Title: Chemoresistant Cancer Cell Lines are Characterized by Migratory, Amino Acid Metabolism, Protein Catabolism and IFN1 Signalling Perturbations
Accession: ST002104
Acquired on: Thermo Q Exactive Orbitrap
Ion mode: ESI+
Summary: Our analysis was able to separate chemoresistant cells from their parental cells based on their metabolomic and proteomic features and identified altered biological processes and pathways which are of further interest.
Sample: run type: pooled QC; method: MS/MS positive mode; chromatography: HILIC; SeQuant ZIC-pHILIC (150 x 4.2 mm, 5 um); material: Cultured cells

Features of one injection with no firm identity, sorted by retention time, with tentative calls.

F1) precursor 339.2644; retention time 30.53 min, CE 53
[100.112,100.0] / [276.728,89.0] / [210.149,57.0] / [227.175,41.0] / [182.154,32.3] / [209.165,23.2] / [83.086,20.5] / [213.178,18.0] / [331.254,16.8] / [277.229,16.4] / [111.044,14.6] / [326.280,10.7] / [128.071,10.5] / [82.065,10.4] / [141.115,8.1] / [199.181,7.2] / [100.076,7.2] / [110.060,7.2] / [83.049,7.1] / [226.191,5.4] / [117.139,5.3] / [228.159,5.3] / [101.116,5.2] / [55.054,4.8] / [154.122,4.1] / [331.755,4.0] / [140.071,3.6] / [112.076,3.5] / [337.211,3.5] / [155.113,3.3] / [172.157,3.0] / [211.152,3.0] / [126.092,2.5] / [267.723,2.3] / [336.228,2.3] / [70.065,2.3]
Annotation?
Small ions: 128.071 C6H10NO2+, 117.139 C6H17N2+, 111.044 C6H7O2+, 110.060 C6H8NO+, 100.112 C6H14N+, 100.076 C5H10NO+, 83.086 C6H11+, 83.049 C5H7O+, 82.065 C5H8N+. No formula scored well. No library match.

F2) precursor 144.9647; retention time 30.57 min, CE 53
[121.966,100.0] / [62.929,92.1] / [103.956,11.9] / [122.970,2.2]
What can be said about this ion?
Likely inorganic or metal-containing ion. Confidence 0.80. The spectrum may be mixed.

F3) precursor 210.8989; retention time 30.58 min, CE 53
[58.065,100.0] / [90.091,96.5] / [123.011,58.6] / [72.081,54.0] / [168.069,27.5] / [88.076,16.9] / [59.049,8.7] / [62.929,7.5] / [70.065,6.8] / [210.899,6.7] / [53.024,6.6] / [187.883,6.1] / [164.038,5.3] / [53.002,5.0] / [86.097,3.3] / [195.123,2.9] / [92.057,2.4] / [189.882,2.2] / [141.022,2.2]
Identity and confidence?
No formula scored well. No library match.

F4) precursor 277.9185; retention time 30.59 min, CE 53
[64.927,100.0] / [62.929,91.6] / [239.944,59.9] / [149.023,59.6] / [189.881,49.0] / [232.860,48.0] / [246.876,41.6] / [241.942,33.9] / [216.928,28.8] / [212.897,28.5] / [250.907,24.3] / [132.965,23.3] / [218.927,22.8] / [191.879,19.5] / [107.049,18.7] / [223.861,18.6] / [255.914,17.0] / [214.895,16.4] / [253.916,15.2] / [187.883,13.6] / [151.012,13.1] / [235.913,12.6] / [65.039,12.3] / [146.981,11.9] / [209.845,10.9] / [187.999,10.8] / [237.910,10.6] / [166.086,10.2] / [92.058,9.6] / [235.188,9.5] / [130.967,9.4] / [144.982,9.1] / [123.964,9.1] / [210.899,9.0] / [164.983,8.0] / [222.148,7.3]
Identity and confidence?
Likely inorganic or metal-containing ion. Confidence 0.80.

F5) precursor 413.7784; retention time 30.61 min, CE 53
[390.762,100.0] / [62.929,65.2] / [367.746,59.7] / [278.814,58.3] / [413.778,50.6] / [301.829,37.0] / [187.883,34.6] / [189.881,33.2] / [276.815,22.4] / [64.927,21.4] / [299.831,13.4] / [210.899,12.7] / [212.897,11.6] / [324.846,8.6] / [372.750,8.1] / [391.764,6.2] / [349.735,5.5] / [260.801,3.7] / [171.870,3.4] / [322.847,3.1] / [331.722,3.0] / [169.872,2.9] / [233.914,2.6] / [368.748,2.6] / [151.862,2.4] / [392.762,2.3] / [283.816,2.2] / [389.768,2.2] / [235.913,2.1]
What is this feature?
Likely inorganic or metal-containing ion. Confidence 0.80.

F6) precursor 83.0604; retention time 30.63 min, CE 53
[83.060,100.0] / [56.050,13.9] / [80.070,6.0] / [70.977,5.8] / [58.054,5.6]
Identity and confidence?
Ion C4H7N2+, likely [M+H]+ of C4H6N2; structure open.

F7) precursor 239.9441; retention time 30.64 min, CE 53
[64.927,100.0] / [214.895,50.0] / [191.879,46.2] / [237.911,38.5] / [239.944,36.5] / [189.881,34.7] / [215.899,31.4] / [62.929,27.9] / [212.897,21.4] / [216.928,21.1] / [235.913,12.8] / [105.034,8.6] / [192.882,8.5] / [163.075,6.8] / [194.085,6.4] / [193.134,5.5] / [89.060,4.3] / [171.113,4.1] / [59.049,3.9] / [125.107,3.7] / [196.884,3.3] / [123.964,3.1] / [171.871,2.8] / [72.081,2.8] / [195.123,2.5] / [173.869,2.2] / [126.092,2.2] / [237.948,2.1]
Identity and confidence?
Likely inorganic or metal-containing ion. Confidence 0.80.

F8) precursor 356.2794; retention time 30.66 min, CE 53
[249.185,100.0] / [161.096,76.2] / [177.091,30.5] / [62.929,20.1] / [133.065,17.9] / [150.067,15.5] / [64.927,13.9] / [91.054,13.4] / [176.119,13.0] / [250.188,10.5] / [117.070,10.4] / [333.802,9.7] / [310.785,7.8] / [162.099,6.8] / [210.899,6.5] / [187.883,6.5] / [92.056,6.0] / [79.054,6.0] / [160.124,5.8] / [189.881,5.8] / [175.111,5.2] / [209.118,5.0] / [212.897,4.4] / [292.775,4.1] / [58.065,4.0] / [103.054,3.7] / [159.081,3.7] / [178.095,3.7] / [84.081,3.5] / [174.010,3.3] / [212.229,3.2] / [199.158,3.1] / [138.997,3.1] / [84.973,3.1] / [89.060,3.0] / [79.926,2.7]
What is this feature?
Candidate ion formulas, none certain: C20H38NO4+, score 0.64. Under C20H38NO4+: assigned ions: 177.091 C11H13O2+, 175.111 C12H15O+, 161.096 C11H13O+, 133.065 C9H9O+, 117.070 C9H9+, 91.054 C7H7+, 79.054 C6H7+. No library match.

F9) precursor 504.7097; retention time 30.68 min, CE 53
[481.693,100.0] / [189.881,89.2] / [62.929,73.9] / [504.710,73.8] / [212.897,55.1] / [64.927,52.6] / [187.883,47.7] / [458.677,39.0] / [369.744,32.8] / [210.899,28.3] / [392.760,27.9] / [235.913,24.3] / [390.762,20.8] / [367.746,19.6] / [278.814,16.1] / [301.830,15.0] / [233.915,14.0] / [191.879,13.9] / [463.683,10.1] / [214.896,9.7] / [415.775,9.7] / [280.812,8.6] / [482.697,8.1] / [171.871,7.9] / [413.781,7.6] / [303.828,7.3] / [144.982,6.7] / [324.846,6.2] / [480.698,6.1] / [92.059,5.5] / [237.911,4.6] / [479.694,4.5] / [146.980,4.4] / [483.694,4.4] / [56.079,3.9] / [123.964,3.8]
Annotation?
Likely inorganic or metal-containing ion. Confidence 0.80.

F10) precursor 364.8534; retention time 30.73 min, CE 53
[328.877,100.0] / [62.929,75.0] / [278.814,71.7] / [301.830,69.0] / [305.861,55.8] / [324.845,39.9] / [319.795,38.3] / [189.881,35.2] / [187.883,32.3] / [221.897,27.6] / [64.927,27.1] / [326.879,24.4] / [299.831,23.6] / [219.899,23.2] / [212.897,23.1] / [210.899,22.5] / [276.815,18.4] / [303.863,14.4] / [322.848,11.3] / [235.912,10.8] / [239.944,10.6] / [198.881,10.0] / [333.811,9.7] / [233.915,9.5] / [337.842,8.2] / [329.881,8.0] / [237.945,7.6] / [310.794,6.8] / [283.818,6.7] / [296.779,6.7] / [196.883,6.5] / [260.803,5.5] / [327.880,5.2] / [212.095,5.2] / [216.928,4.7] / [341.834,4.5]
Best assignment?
Likely inorganic or metal-containing ion. Confidence 0.80.

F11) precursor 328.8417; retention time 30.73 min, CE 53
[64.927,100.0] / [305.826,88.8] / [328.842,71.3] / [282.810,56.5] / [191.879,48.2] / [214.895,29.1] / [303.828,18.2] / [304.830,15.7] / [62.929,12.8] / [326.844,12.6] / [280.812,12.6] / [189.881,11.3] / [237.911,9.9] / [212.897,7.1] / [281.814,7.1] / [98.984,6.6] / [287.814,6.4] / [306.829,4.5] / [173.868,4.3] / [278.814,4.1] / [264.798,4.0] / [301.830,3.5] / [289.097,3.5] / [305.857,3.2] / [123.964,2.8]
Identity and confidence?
Likely inorganic or metal-containing ion. Confidence 0.80.

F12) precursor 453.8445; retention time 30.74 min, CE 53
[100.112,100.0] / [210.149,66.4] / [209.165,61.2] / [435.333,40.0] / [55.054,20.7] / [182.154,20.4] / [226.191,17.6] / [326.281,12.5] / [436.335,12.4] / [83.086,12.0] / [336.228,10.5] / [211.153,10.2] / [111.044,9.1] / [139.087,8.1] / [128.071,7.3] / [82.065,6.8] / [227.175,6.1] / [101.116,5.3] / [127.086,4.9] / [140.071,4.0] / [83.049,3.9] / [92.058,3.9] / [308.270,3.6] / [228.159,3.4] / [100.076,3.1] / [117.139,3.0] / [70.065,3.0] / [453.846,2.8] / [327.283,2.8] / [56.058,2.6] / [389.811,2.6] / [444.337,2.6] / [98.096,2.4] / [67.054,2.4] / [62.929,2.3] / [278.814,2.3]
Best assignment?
Small ions: 139.087 C7H11N2O+, 128.071 C6H10NO2+, 111.044 C6H7O2+, 100.112 C6H14N+, 83.086 C6H11+, 82.065 C5H8N+, 55.054 C4H7+. No formula scored well. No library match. The spectrum may be mixed.

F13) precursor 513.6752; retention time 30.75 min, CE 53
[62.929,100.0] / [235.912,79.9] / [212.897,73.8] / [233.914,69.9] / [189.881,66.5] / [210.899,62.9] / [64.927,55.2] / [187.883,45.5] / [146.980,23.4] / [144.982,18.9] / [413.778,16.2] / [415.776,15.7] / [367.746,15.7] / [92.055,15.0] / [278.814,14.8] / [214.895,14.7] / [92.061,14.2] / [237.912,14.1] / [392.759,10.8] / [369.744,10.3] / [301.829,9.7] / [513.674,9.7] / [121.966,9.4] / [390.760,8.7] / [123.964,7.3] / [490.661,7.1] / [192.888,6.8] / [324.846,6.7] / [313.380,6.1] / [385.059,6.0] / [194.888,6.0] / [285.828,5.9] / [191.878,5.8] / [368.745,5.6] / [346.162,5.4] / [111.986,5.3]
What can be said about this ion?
Likely inorganic or metal-containing ion. Confidence 0.80.

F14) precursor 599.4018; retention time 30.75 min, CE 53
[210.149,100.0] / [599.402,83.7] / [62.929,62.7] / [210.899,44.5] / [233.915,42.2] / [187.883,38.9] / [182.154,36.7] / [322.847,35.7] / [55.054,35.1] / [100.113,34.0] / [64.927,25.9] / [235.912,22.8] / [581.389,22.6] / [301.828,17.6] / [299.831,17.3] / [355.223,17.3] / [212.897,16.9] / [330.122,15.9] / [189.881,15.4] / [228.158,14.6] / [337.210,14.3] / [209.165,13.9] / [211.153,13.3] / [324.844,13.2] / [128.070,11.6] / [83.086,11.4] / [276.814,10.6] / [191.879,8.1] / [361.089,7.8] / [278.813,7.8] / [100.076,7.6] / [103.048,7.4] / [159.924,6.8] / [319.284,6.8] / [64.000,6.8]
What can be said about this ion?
Small ions: 128.070 C6H10NO2+, 100.113 C6H14N+, 100.076 C5H10NO+, 83.086 C6H11+, 55.054 C4H7+. No formula scored well. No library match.

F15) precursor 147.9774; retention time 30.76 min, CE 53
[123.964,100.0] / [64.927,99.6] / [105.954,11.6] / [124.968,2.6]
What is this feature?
Likely inorganic or metal-containing ion. Confidence 0.80. The spectrum may be mixed.

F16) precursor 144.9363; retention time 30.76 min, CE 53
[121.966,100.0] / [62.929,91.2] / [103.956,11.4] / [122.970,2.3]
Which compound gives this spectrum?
Likely inorganic or metal-containing ion. Confidence 0.80. The spectrum may be mixed.
